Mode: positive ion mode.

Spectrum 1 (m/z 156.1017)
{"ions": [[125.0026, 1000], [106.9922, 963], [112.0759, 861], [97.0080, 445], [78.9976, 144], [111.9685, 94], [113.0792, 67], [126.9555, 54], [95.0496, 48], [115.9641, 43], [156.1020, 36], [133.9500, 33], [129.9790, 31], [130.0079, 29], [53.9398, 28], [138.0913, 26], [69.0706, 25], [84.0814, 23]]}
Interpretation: Composition C8H14NO2+; not identified further. Some main peaks are unassigned, so the spectrum may be mixed. It comes off at 45 s.

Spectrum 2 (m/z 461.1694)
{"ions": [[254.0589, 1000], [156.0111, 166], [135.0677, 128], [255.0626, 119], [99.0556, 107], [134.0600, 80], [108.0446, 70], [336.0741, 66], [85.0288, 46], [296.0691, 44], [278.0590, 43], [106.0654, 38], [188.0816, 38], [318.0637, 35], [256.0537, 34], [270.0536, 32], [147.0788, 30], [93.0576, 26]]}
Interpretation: By mass alone: 108.0446 C6H6NO+, 99.0556 C4H7N2O+. No confident formula. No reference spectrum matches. It comes off at 136 s.

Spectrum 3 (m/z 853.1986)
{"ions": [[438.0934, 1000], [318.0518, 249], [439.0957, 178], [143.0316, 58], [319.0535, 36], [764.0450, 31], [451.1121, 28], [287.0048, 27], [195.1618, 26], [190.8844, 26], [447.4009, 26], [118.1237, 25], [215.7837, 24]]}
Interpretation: Tentatively Cc1cc(NS(=O)(=O)c2ccc(NC3OC(CO)C(O)C(O)C3O)cc2)no1 (C16H21N3O8S, [2M+Na]+). Class: Benzene and substituted derivatives. Another ion of the same compound would help confirm this. It comes off at 137 s.

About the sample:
Organism or sample type: Homo sapiens
Mass spectrometer: Q Exactive
Material: blood plasma
Dataset: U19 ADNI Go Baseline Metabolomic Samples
